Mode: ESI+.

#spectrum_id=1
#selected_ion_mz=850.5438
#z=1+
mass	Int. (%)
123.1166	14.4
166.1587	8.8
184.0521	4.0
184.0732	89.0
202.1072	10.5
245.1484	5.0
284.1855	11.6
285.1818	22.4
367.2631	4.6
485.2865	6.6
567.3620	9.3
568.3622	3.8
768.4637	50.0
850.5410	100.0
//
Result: Low-mass fragments fit 166.1587 C11H20N+, 123.1166 C9H15+. RT 3.4 min. CE 30.

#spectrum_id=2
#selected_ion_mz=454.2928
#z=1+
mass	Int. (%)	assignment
55.8991	31.0
88.1119	71.5	C5H14N+
113.0586	42.8	C6H9O2+
313.2732	100.0	C19H37O3+
320.8733	36.4
//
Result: Probably LPE 16:0, C21H44NO7P, as [M+H]+. The spectrum may be mixed. RT 3.4 min. CE 30.

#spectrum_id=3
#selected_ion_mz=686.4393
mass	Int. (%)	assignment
184.0731	100.0	C5H15NO4P+
//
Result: Probably PS O-30:4, C36H64NO9P, as [M+H]+. RT 3.4 min. CE 30.

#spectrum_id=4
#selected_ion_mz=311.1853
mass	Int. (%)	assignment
83.0859	67.3	C6H11+
97.0655	70.8	C6H9O+
97.1013	56.1	C7H13+
109.1007	100.0	C8H13+
111.0802	69.9	C7H11O+
111.1166	97.6	C8H15+
123.0802	56.6	C8H11O+
149.1328	55.5	C11H17+
303.3451	57.2
307.2324	66.9
//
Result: Ion formula probably C17H27O5+. The call may need more than this one scan. The spectrum may be mixed. RT 3.4 min. CE 30.

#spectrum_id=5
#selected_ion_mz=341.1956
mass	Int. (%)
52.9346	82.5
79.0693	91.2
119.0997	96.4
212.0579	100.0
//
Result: Ion formula probably C18H29O6+. Another ion of the same compound would help confirm this. Some main peaks are unassigned, so the spectrum may be mixed. The spectrum may be mixed. RT 3.4 min. CE 30.

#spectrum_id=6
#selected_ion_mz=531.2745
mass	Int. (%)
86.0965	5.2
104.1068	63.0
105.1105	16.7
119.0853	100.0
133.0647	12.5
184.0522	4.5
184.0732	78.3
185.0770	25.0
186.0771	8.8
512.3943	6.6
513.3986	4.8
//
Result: Low-mass fragments fit 119.0853 C9H11+, 104.1068 C5H14NO+, 86.0965 C5H12N+. Possible markers: 104.1068 (choline). The spectrum may be mixed. RT 3.4 min. CE 30.

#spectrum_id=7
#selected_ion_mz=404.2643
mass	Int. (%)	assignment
59.0605	37.5
88.1118	100.0	C5H14N+
97.0649	38.0	C6H9O+
99.0439	76.7	C5H7O2+
101.0590	34.0	C5H9O2+
122.8830	33.5
245.1607	31.6
//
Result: Ion formula probably C20H38NO7+. This scan alone may not settle the call. RT 3.4 min. CE 30.

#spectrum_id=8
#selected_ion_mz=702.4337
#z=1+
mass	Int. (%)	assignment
184.0732	100.0	C5H15NO4P+
702.4366	5.1	precursor
//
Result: Tentatively the lipid PS 30:3 (C36H64NO10P, [M+H]+). RT 3.4 min. CE 30.

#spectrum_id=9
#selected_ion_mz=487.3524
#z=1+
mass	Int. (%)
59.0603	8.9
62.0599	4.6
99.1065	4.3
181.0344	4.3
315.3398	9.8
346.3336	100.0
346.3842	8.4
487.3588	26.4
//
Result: Losses from the precursor: C2H8NO4P to 346.3336. Low-mass fragments fit 59.0603 C2H7N2+. Candidate ion formulas, none certain: C29H47N2O4+ 0.41. RT 3.4 min. CE 30.

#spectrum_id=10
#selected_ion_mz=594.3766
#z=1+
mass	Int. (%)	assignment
184.0733	100.0	C5H15NO4P+
594.3757	4.7	precursor
//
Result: Tentatively the lipid PC 21:1;O (C29H56NO9P, [M+H]+). RT 3.4 min. CE 30.

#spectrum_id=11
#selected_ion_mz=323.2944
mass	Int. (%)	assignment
83.0862	59.6	C6H11+
109.1011	100.0	C8H13+
123.1170	81.3	C9H15+
151.0574	46.4
183.1769	48.9
214.0759	49.0
//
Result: Ion formula probably C21H39O2+. The spectrum may be mixed. RT 3.4 min. CE 30.
Candidates for C21H38O2 [M+H]+, with the chance of each: COC(=O)CC1CCCC2(C)C(C(C)CCCC(C)C)CCC12 (0.10) | other (0.90)

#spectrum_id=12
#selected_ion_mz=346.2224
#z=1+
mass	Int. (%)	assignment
88.1125	58.8	C5H14N+
97.0652	74.1	C6H9O+
99.0437	69.8	C5H7O2+
113.0593	64.7	C6H9O2+
123.0810	100.0	C8H11O+
125.0607	65.2
246.9593	58.8
//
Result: Ion formula probably C17H32NO6+. RT 3.4 min. CE 30.

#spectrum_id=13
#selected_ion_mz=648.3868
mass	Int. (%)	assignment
184.0732	100.0	C5H15NO4P+
//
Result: Tentatively the lipid PC 24:3;O2 (C32H58NO10P, [M+H]+). The spectrum may be mixed. RT 3.4 min. CE 30.

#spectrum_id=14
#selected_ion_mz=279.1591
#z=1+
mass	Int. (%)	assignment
57.0698	5.3	C4H9+
149.0232	100.0	C8H5O3+
//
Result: C16H23O4+; most likely C16H22O4 as [M+H]+. No structure assigned. The spectrum may be mixed. RT 3.4 min. CE 30.
Candidates for C16H22O4 [M+H]+, with the chance of each: Dibutyl phthalate, CCCCOC(=O)c1ccccc1C(=O)OCCCC (0.30) | Diisobutyl phthalate, CC(C)COC(=O)c1ccccc1C(=O)OCC(C)C (0.21) | Octyl hydrogen phthalate, CCCCCCCCOC(=O)c1ccccc1C(=O)O (0.04) | 2-(2-methylheptoxycarbonyl)benzoic acid, CCCCCC(C)COC(=O)c1ccccc1C(=O)O (0.03) | other (0.42)

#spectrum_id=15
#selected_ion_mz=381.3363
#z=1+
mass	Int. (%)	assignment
95.0852	65.1	C7H11+
109.1016	100.0	C8H13+
123.1158	64.6	C9H15+
137.1324	62.9	C10H17+
254.1561	59.2
//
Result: Ion formula probably C24H45O3+. The spectrum may be mixed. RT 3.4 min. CE 30.

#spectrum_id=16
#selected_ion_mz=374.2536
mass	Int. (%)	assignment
59.0606	75.4
74.0962	66.7	C4H12N+
88.1117	100.0	C5H14N+
97.0644	55.6	C6H9O+
102.1284	62.4	C6H16N+
148.1842	57.9
177.1707	54.5
//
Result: Ion formula probably C19H36NO6+. This scan alone may not settle the call. The spectrum may be mixed. RT 3.4 min. CE 30.

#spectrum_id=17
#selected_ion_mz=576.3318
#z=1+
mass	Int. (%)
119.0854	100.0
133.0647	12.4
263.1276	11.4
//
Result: Candidate ion formulas, none certain: C35H46NO6+ 0.81. Under C35H46NO6+: assigned ions: 263.1276 C15H19O4+, 133.0647 C9H9O+, 119.0854 C9H11+. RT 3.4 min. CE 30.

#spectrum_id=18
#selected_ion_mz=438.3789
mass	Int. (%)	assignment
57.0699	39.1	C4H9+
71.0855	42.2	C5H11+
83.0855	22.2	C6H11+
85.1012	20.3	C6H13+
89.0594	100.0
123.0798	26.4	C8H11O+
133.0859	91.4
239.1490	75.2	C10H23O6+
379.2821	62.1
//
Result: Ion formula probably C23H52NO6+. The spectrum may be mixed. RT 3.4 min. CE 30.
Candidates for C23H48O6 [M+NH4]+, with the chance of each: 2-[2-[2-[2-(2-tridecoxyethoxy)ethoxy]ethoxy]ethoxy]ethanol, CCCCCCCCCCCCCOCCOCCOCCOCCOCCO (0.22) | other (0.78)

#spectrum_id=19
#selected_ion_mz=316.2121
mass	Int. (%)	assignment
81.0700	63.6	C6H9+
102.0914	81.9	C5H12NO+
103.0665	60.4
111.0442	100.0	C6H7O2+
123.1173	62.9	C9H15+
316.2132	93.8	precursor
//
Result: The ion is C16H30NO5+. This scan alone may not settle the call. The spectrum may be mixed. RT 3.4 min. CE 30.

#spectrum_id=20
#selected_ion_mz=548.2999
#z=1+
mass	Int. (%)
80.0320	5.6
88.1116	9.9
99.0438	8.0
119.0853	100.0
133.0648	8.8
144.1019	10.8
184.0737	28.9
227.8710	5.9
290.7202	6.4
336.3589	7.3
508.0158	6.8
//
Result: Low-mass fragments fit 144.1019 C7H14NO2+, 119.0853 C9H11+, 99.0438 C5H7O2+, 88.1116 C5H14N+. RT 3.4 min. CE 30.

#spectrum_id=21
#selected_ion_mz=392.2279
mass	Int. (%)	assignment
69.0698	49.9	C5H9+
88.1119	85.7	C5H14N+
101.0596	72.9	C5H9O2+
111.0804	53.5	C7H11O+
113.0596	100.0	C6H9O2+
149.0239	92.9	C8H5O3+
//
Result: Ion formula probably C18H34NO8+. RT 3.4 min. CE 30.

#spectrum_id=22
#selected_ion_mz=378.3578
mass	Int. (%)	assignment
55.0541	47.8	C4H7+
57.0335	100.0	C3H5O+
57.0699	39.6	C4H9+
61.9669	34.1
97.0648	80.0	C6H9O+
99.0441	99.4	C5H7O2+
101.0959	34.0	C6H13O+
113.0598	45.5	C6H9O2+
115.0753	46.1	C6H11O2+
123.0806	45.9	C8H11O+
272.0347	35.1
275.9416	39.9
//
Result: Ion formula probably C21H48NO4+. The call may need more than this one scan. The spectrum may be mixed. RT 3.4 min. CE 30.
Candidates for C21H44O4 [M+NH4]+, with the chance of each: 2-[2-(2-pentadecoxyethoxy)ethoxy]ethanol, CCCCCCCCCCCCCCCOCCOCCOCCO (0.26) | other (0.74)

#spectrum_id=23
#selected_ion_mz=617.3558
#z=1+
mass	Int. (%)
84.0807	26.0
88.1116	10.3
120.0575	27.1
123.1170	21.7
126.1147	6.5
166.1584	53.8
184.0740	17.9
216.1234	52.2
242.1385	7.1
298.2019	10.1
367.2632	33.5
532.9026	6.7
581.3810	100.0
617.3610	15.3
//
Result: Low-mass fragments fit 166.1584 C11H20N+, 123.1170 C9H15+, 88.1116 C5H14N+, 84.0807 C5H10N+. Possible markers: 84.0807 (lysine or pipecolate immonium). RT 3.4 min. CE 30.

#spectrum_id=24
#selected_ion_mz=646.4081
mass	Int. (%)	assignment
184.0521	4.4
184.0732	100.0	C5H15NO4P+
//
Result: Ion formula probably C33H61NO9P+. RT 3.4 min. CE 30.

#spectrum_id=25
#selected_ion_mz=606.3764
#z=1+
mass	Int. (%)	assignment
184.0732	100.0	C5H15NO4P+
606.3776	5.9	precursor
//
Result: Tentatively the lipid PC 22:2;O (C30H56NO9P, [M+H]+). RT 3.4 min. CE 30.

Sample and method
Species: Caenorhabditis elegans
MS platform: Thermo Orbitrap ID-X Tribrid
This injection: material: whole worms (day 1 adults); time: day 1 adult; genotype: osm-8(dr170) mutant; method: positive mode lipidomics, C18; medium: NGM plates with OP50, 51 mM NaCl; sample source: C.Elegans tissue
Project: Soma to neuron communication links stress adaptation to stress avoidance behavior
